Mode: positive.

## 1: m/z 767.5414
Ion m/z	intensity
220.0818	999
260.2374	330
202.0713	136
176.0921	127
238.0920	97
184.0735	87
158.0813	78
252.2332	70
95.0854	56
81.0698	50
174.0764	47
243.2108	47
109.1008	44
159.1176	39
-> Low-mass fragments fit 158.0813 C7H12NO3+, 95.0854 C7H11+. tR 20.8 min.

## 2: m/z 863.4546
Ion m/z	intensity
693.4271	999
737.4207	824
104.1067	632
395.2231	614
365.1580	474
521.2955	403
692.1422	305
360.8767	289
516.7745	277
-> Best ion formula, uncertain: C47H68NaO13+. This ion alone may not settle the call. tR 20.5 min.

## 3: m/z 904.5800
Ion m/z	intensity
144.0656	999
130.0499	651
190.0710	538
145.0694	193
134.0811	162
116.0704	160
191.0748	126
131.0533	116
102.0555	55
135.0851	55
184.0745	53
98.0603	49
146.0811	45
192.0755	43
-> Low-mass fragments fit 144.0656 C6H10NO3+, 134.0811 C5H12NO3+, 130.0499 C5H8NO3+, 116.0704 C5H10NO2+. tR 21.2 min.

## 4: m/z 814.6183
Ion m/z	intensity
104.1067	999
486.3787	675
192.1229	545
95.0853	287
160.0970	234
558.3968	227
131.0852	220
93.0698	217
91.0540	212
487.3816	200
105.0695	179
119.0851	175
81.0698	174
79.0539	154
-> Low-mass fragments fit 160.0970 C7H14NO3+, 131.0852 C10H11+, 119.0851 C9H11+, 105.0695 C8H9+, 104.1067 C5H14NO+, 95.0853 C7H11+, 93.0698 C7H9+, 91.0540 C7H7+, 81.0698 C6H9+, 79.0539 C6H7+. Possible markers: 104.1067 (choline), 91.0540 (benzyl or tropylium). tR 21.1 min.

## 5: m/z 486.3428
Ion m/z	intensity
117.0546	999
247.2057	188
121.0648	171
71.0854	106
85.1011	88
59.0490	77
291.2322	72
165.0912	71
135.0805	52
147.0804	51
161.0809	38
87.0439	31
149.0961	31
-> [M+NH4]+ of C26H44O7; a weak lead is CCCCCCCCCc1ccc(OCCOCCOCCOCCOCC(=O)OC)cc1 or something close to it. (p = 0.52). tR 20.4 min.
Ranked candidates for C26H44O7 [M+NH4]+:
0.27 CCCCCCCCCc1ccc(OCCOCCOCCOCCOCC(=O)OC)cc1
0.73 not listed
Peak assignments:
291.2322 = C19H31O2+
247.2057 = C17H27O+
165.0912 = C10H13O2+
147.0804 = C10H11O+
135.0805 = C9H11O+
121.0648 = C8H9O+
117.0546 = C5H9O3+
85.1011 = C6H13+
71.0854 = C5H11+
59.0490 = C3H7O+

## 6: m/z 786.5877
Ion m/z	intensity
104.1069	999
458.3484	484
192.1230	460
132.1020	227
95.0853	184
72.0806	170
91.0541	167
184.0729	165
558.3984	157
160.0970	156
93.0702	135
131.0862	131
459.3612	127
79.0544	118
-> Best ion formula, uncertain: C47H80NO8+. tR 20.7 min.
Peak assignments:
558.3984 = C30H56NO8+
458.3484 = C25H48NO6+
192.1230 = C8H18NO4+
184.0729 = C9H12O4+•
160.0970 = C7H14NO3+
132.1020 = C6H14NO2+
131.0862 = C10H11+
104.1069 = C5H14NO+
95.0853 = C7H11+
93.0702 = C7H9+
91.0541 = C7H7+
79.0544 = C6H7+
72.0806 = C4H10N+

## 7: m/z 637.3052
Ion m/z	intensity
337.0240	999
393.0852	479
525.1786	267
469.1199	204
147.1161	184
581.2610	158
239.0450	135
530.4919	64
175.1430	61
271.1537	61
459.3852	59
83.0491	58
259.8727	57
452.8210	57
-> Ion C33H51O8P2+, likely [M+H]+ of C33H50O8P2; structure open. (p = 0.72). tR 20.9 min.
Ranked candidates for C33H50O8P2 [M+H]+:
0.48 CC(C)(C)c1ccc(OP2(=O)OCC3(CO2)COP(=O)(Oc2ccc(C(C)(C)C)cc2C(C)(C)C)OC3)c(C(C)(C)C)c1
0.52 not listed
Peak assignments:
525.1786 = C25H35O8P2+
393.0852 = C15H23O8P2+
337.0240 = C11H15O8P2+
271.1537 = C14H23O5+
239.0450 = C4H17O7P2+
147.1161 = C11H15+
83.0491 = C5H7O+

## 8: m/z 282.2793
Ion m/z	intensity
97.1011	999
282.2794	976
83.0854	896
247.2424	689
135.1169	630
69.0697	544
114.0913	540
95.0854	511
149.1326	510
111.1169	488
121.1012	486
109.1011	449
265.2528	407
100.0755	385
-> Tentatively the lipid FA 18:1 amide (C18H35NO, [M+H]+). (p = 0.52). tR 20.7 min.
Peak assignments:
282.2794 = precursor
265.2528 = C18H33O+ (NH3 lost)
247.2424 = C18H31+ (H2O + NH3 lost)
149.1326 = C11H17+
135.1169 = C10H15+
121.1012 = C9H13+
114.0913 = C6H12NO+
111.1169 = C8H15+
109.1011 = C8H13+
100.0755 = C5H10NO+
97.1011 = C7H13+
95.0854 = C7H11+
83.0854 = C6H11+
69.0697 = C5H9+

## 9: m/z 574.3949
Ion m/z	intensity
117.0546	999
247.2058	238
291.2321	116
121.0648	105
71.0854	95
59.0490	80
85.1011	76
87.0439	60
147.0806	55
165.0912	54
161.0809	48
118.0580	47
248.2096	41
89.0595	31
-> [M+NH4]+ of C30H52O9; a weak lead is CCCCCCCCCc1ccc(OCCOCCOCCOCCOCCOCCOCC(=O)OC)cc1 or something close to it. Likely class: Phenol ethers. (p = 0.53). tR 20.2 min.
Ranked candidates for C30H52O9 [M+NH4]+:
0.41 CCCCCCCCCc1ccc(OCCOCCOCCOCCOCCOCCOCC(=O)OC)cc1
0.19 CCCCCCCCCc1ccc(OCCOCCOCCOCCOCCOCCOCCC(=O)O)cc1
0.40 not listed
Peak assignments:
291.2321 = C19H31O2+
247.2058 = C17H27O+
165.0912 = C10H13O2+
161.0809 = C7H13O4+
147.0806 = C10H11O+
121.0648 = C8H9O+
117.0546 = C5H9O3+
87.0439 = C4H7O2+
85.1011 = C6H13+
71.0854 = C5H11+
59.0490 = C3H7O+

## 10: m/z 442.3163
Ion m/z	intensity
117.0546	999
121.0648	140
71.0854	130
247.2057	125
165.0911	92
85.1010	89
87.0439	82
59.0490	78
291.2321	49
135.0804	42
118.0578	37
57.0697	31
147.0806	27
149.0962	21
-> [M+NH4]+ of C24H40O6; a weak lead is CCCCCCCCCc1ccc(OCCOCCOCCOCC(=O)OC)cc1 or something close to it. Likely class: Phenol ethers. (p = 0.52). tR 20.4 min.
Ranked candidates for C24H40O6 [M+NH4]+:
0.43 CCCCCCCCCc1ccc(OCCOCCOCCOCC(=O)OC)cc1
0.04 CCCCCCC(C)(C)c1ccc(OCCOCCOCCOCC(=O)OC)cc1 (in silico)
0.53 not listed
Peak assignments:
291.2321 = C19H31O2+
247.2057 = C17H27O+
165.0911 = C10H13O2+
135.0804 = C9H11O+
121.0648 = C8H9O+
117.0546 = C5H9O3+
87.0439 = C4H7O2+
85.1010 = C6H13+
71.0854 = C5H11+
59.0490 = C3H7O+

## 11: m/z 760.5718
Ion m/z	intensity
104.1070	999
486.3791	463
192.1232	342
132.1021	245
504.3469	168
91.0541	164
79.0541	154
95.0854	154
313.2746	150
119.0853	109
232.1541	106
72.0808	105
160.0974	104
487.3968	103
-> Ion C45H78NO8+, likely [M+H]+ of C45H77NO8; structure open. (p = 0.72). tR 20.6 min.
Peak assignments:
486.3791 = C27H52NO6+
313.2746 = C19H37O3+
232.1541 = C11H22NO4+
192.1232 = C8H18NO4+
160.0974 = C7H14NO3+
132.1021 = C6H14NO2+
119.0853 = C9H11+
104.1070 = C5H14NO+
95.0854 = C7H11+
91.0541 = C7H7+
79.0541 = C6H7+
72.0808 = C4H10N+

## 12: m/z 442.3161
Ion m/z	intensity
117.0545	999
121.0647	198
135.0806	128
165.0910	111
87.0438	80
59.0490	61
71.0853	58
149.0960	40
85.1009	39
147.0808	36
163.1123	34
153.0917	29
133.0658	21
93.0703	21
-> [M+NH4]+ of C24H40O6; a weak lead is CCCCCCCCCc1ccc(OCCOCCOCCOCC(=O)OC)cc1 or something close to it. (p = 0.52). tR 20.6 min.
Ranked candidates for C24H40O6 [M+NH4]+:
0.43 CCCCCCCCCc1ccc(OCCOCCOCCOCC(=O)OC)cc1
0.04 CCCCCCC(C)(C)c1ccc(OCCOCCOCCOCC(=O)OC)cc1 (in silico)
0.53 not listed
Peak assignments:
165.0910 = C10H13O2+
149.0960 = C10H13O+
135.0806 = C9H11O+
121.0647 = C8H9O+
117.0545 = C5H9O3+
87.0438 = C4H7O2+
71.0853 = C5H11+
59.0490 = C3H7O+

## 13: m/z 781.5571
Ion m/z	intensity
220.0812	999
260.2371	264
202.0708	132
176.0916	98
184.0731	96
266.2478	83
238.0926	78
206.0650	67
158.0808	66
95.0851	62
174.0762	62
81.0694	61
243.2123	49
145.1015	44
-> Low-mass fragments fit 174.0762 C7H12NO4+, 158.0808 C7H12NO3+, 95.0851 C7H11+, 81.0694 C6H9+. tR 21.2 min.

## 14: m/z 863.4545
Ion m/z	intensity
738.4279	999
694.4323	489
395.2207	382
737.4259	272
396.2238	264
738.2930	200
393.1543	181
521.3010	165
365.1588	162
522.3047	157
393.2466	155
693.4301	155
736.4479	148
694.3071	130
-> The ion is C47H68NaO13+. This ion alone may not settle the call. tR 21.0 min.

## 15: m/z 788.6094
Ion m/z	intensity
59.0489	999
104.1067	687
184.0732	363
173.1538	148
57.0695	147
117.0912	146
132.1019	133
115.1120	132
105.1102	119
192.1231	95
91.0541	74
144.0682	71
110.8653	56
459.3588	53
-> Low-mass fragments fit 173.1538 C10H21O2+, 132.1019 C6H14NO2+, 117.0912 C6H13O2+, 115.1120 C7H15O+, 104.1067 C5H14NO+, 91.0541 C7H7+, 59.0489 C3H7O+, 57.0695 C4H9+. Possible markers: 104.1067 (choline). tR 20.9 min.

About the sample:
Source given for the study: environmental samples
Acquired on: Q Exactive
Preparation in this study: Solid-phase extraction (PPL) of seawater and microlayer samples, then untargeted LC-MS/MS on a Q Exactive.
Extract: solid-phase extraction (PPL)
Material: total organic matter
Setting: seaspray mesocosm
Study: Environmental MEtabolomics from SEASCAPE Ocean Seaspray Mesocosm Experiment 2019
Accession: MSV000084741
